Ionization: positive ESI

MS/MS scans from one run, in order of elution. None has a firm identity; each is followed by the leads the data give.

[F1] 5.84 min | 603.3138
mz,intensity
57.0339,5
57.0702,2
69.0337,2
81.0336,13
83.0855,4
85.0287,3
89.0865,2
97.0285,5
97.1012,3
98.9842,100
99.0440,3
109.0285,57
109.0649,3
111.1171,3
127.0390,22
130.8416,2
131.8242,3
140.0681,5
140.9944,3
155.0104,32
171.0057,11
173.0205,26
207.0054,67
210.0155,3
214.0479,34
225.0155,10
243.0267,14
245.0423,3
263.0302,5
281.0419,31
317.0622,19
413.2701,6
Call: Ion formula probably C26H52O13P+. Confidence 0.54.
Fragment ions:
- 57.0339: C3H5O+
- 81.0336: C5H5O+
- 83.0855: C6H11+
- 97.0285: C5H5O2+
- 98.9842: H4O4P+
- 109.0285: C6H5O2+
- 127.0390: C6H7O3+
- 155.0104: C3H8O5P+
- 171.0057: C3H8O6P+
- 173.0205: C3H10O6P+
- 207.0054: C6H8O6P+
- 214.0479: C9H10O6+•
- 225.0155: C6H10O7P+
- 243.0267: C6H12O8P+
- 281.0419: C9H14O8P+
- 317.0622: C9H18O10P+

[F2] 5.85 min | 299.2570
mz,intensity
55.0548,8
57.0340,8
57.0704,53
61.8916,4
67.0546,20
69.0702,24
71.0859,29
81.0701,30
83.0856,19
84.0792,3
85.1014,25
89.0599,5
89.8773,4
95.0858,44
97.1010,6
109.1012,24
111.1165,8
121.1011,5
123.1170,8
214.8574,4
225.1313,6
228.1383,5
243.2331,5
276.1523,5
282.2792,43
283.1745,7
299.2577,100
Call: A weak lead: MG 15:0, C18H36O4, [M+H-H2O]+. Confidence 0.51.
Fragment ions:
- 55.0548: C4H7+
- 57.0340: C3H5O+
- 57.0704: C4H9+
- 67.0546: C5H7+
- 69.0702: C5H9+
- 71.0859: C5H11+
- 81.0701: C6H9+
- 83.0856: C6H11+
- 85.1014: C6H13+
- 95.0858: C7H11+
- 97.1010: C7H13+
- 109.1012: C8H13+
- 111.1165: C8H15+
- 121.1011: C9H13+
- 123.1170: C9H15+
- 243.2331: C15H31O2+ loss of C3H4O
- 299.2577: C18H35O3+ precursor

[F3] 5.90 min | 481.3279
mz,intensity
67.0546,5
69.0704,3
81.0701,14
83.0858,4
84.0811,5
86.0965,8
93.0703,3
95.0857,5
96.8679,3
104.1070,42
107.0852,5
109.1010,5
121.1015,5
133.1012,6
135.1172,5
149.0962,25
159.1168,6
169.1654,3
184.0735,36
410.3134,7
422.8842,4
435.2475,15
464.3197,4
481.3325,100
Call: Low-mass fragments fit 159.1168 C12H15+, 149.0962 C10H13O+, 135.1172 C10H15+, 133.1012 C10H13+, 121.1015 C9H13+, 109.1010 C8H13+, 107.0852 C8H11+, 104.1070 C5H14NO+, 95.0857 C7H11+, 93.0703 C7H9+, 86.0965 C5H12N+, 84.0811 C5H10N+, 83.0858 C6H11+, 81.0701 C6H9+, 69.0704 C5H9+, 67.0546 C5H7+. Possible markers: 104.1070 (choline).

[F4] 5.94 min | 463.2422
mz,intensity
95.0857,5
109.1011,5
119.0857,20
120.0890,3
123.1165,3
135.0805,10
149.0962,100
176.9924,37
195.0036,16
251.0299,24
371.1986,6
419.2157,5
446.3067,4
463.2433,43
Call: Probably LPG O-14:1, C20H41O8P, as [M+Na]+. Confidence 0.78.
Fragment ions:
- 95.0857: C7H11+
- 109.1011: C8H13+
- 119.0857: C9H11+
- 135.0805: C9H11O+
- 149.0962: C10H13O+
- 176.9924: C3H7NaO5P+
- 195.0036: C3H9NaO6P+
- 251.0299: C6H13NaO7P+
- 371.1986: C19H32O5P+ loss of CH9NaO3
- 419.2157: C18H37NaO7P+ loss of C2H4O
- 463.2433: C20H41NaO8P+ precursor

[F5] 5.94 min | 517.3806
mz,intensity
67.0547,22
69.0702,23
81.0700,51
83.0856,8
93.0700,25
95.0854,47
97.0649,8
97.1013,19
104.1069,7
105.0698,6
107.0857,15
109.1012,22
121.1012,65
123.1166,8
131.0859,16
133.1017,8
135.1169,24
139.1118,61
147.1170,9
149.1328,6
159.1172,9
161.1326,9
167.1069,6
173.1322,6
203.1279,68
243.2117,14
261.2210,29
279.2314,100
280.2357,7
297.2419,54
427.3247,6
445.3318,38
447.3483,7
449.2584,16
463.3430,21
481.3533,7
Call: Low-mass fragments fit 173.1322 C13H17+, 161.1326 C12H17+, 159.1172 C12H15+, 149.1328 C11H17+, 147.1170 C11H15+, 135.1169 C10H15+, 133.1017 C10H13+, 131.0859 C10H11+, 123.1166 C9H15+, 121.1012 C9H13+, 109.1012 C8H13+, 107.0857 C8H11+, 105.0698 C8H9+, 104.1069 C5H14NO+, 97.1013 C7H13+, 97.0649 C6H9O+, 95.0854 C7H11+, 93.0700 C7H9+, 83.0856 C6H11+, 81.0700 C6H9+, 69.0702 C5H9+, 67.0547 C5H7+.

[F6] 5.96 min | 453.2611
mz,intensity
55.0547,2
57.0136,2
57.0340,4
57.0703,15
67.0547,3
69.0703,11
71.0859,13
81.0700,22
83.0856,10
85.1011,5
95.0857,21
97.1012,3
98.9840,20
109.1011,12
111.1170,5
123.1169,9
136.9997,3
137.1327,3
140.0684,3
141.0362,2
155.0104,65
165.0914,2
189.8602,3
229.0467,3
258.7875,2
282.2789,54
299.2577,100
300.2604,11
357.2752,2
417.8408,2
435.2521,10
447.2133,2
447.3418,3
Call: Ion formula probably C21H42O8P+. Confidence 0.70.
Fragment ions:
- 57.0340: C3H5O+
- 57.0703: C4H9+
- 69.0703: C5H9+
- 71.0859: C5H11+
- 81.0700: C6H9+
- 83.0856: C6H11+
- 85.1011: C6H13+
- 95.0857: C7H11+
- 98.9840: H4O4P+
- 109.1011: C8H13+
- 111.1170: C8H15+
- 123.1169: C9H15+
- 155.0104: C3H8O5P+
- 299.2577: C18H35O3+
- 435.2521: C21H40O7P+ loss of H2O

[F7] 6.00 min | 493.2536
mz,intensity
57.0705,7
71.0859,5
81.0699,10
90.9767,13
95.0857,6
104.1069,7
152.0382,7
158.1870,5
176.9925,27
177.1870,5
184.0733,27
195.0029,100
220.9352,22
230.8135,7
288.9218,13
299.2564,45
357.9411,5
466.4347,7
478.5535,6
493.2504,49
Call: Probably LPG 15:0, C21H43O9P, as [M+Na]+. A better scan would help confirm this. Confidence 0.87.
Fragment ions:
- 57.0705: C4H9+
- 71.0859: C5H11+
- 81.0699: C6H9+
- 95.0857: C7H11+
- 176.9925: C3H7NaO5P+
- 184.0733: C9H12O4+•
- 195.0029: C3H9NaO6P+
- 493.2504: C21H43NaO9P+ precursor

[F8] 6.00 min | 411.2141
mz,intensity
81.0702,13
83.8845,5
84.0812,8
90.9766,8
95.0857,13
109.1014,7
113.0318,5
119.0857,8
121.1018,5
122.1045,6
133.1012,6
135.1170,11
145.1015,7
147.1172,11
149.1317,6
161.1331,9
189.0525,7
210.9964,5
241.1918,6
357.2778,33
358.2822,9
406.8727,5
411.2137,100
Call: Low-mass fragments fit 161.1331 C12H17+, 149.1317 C11H17+, 147.1172 C11H15+, 145.1015 C11H13+, 135.1170 C10H15+, 133.1012 C10H13+, 121.1018 C9H13+, 119.0857 C9H11+, 109.1014 C8H13+, 95.0857 C7H11+, 84.0812 C5H10N+, 81.0702 C6H9+. Possible markers: 84.0812 (lysine or pipecolate immonium).

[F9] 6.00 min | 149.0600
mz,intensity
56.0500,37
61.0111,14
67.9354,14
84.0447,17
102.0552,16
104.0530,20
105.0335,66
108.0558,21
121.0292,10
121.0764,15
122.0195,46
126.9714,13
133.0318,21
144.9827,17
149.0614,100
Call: Losses from the precursor: C2H4 to 121.0292. Low-mass fragments fit 56.0500 C3H6N+.

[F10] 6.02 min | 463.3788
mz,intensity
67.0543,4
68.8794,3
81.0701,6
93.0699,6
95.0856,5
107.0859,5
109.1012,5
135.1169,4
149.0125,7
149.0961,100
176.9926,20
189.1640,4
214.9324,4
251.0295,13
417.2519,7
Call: Ranked ion formulas (unconfirmed): C29H51O4+ (61% of fragment height). Low-mass fragments fit 107.0859 C8H11+, 93.0699 C7H9+, 81.0701 C6H9+.

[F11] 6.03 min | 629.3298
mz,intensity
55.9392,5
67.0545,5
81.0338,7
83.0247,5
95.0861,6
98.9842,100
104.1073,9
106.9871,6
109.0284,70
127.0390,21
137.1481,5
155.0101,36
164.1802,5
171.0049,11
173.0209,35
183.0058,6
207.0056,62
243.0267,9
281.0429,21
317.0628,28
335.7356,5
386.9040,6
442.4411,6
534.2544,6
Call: Ranked ion formulas (unconfirmed): C28H54O13P+ (79% of fragment height); C33H50NaO10+ (79% of fragment height). The first would be C28H53O13P as [M+H]+. Assuming C28H54O13P+: peaks explained: 317.0628 C9H18O10P+, 281.0429 C9H14O8P+, 243.0267 C6H12O8P+, 207.0056 C6H8O6P+, 183.0058 C4H8O6P+, 173.0209 C3H10O6P+, 171.0049 C3H8O6P+, 155.0101 C3H8O5P+, 127.0390 C6H7O3+, 109.0284 C6H5O2+, 98.9842 H4O4P+, 95.0861 C7H11+, 81.0338 C5H5O+, 67.0545 C5H7+.

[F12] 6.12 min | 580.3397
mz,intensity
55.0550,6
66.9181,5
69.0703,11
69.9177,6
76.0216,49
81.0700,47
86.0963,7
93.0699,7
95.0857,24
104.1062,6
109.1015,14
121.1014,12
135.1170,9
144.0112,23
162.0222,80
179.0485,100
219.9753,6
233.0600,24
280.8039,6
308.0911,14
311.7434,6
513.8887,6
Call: Tentatively CC(C)=CCCC(C)=CCCC(C)=CCCC(C)=CCSCC(NC(=O)CCC(N)C(=O)O)C(=O)NCC(=O)O or a related isomer (C30H49N3O6S, [M+H]+). Confidence 0.51.
Fragment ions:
- 55.0550: C4H7+
- 69.0703: C5H9+
- 76.0216: C2H6NS+
- 81.0700: C6H9+
- 86.0963: C5H12N+
- 93.0699: C7H9+
- 95.0857: C7H11+
- 104.1062: C5H14NO+
- 109.1015: C8H13+
- 121.1014: C9H13+
- 135.1170: C10H15+
- 144.0112: C5H6NO2S+
- 162.0222: C5H8NO3S+
Structure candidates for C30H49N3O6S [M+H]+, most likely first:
- CC(C)=CCCC(C)=CCCC(C)=CCCC(C)=CCSCC(NC(=O)CCC(N)C(=O)O)C(=O)NCC(=O)O: 0.51
- CC(C)=CCCC(C)=CCCC(C)=CCCC(C)=CCNC(CCC(=O)NC(CS)C(=O)NCC(=O)O)C(=O)O: 0.08
- other: 0.41

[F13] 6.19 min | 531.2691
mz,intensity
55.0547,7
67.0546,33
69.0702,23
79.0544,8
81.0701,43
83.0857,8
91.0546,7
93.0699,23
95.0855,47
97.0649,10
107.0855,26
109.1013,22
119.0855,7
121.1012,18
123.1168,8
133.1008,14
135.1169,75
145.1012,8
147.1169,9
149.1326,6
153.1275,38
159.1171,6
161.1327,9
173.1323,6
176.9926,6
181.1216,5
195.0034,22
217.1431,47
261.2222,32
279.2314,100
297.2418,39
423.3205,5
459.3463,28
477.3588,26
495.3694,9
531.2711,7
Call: Ranked ion formulas (unconfirmed): C28H39N2O8+ (88% of fragment height). Low-mass fragments fit 173.1323 C13H17+, 161.1327 C12H17+, 159.1171 C12H15+, 153.1275 C10H17O+, 149.1326 C11H17+, 147.1169 C11H15+, 145.1012 C11H13+, 135.1169 C10H15+, 133.1008 C10H13+, 123.1168 C9H15+, 121.1012 C9H13+, 119.0855 C9H11+, 109.1013 C8H13+, 107.0855 C8H11+, 97.0649 C6H9O+, 95.0855 C7H11+, 93.0699 C7H9+, 91.0546 C7H7+, 83.0857 C6H11+, 81.0701 C6H9+, 79.0544 C6H7+, 69.0702 C5H9+, 67.0546 C5H7+, 55.0547 C4H7+.

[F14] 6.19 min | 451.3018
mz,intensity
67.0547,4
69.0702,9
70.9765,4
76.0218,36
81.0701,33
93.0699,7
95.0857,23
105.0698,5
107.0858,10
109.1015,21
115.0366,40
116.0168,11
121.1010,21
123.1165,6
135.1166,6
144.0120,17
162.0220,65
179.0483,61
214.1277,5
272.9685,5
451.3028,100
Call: Low-mass fragments fit 135.1166 C10H15+, 123.1165 C9H15+, 121.1010 C9H13+, 109.1015 C8H13+, 107.0858 C8H11+, 105.0698 C8H9+, 95.0857 C7H11+, 93.0699 C7H9+, 81.0701 C6H9+, 69.0702 C5H9+, 67.0547 C5H7+.

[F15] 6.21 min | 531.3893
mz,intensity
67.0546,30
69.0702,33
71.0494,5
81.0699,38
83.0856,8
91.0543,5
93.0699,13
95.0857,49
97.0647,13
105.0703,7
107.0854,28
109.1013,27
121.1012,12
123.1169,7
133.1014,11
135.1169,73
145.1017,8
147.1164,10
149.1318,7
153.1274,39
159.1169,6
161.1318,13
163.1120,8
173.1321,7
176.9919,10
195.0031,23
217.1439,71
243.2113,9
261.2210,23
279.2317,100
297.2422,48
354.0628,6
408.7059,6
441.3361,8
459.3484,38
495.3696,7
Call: C29H55O8+; most likely C29H54O8 as [M+H]+. No structure assigned. Confidence 0.70.
Fragment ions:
- 67.0546: C5H7+
- 69.0702: C5H9+
- 71.0494: C4H7O+
- 81.0699: C6H9+
- 83.0856: C6H11+
- 91.0543: C7H7+
- 93.0699: C7H9+
- 95.0857: C7H11+
- 97.0647: C6H9O+
- 105.0703: C8H9+
- 107.0854: C8H11+
- 109.1013: C8H13+
- 121.1012: C9H13+
- 123.1169: C9H15+
- 133.1014: C10H13+
- 135.1169: C10H15+
- 145.1017: C11H13+
- 147.1164: C11H15+
- 149.1318: C11H17+
- 153.1274: C10H17O+
- 159.1169: C12H15+
- 161.1318: C12H17+
- 163.1120: C11H15O+
- 173.1321: C13H17+
- 217.1439: C11H21O4+
- 243.2113: C18H27+
- 261.2210: C18H29O+
- 279.2317: C18H31O2+
- 297.2422: C18H33O3+
- 441.3361: C29H45O3+ loss of H10O5
- 459.3484: C29H47O4+ loss of H8O4
- 495.3696: C29H51O6+ loss of 2 H2O

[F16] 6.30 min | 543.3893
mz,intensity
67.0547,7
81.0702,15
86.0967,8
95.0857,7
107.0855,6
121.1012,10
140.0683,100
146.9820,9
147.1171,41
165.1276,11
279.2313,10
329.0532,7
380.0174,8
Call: Low-mass fragments fit 165.1276 C11H17O+, 147.1171 C11H15+, 121.1012 C9H13+, 107.0855 C8H11+, 95.0857 C7H11+, 86.0967 C5H12N+, 81.0702 C6H9+, 67.0547 C5H7+.
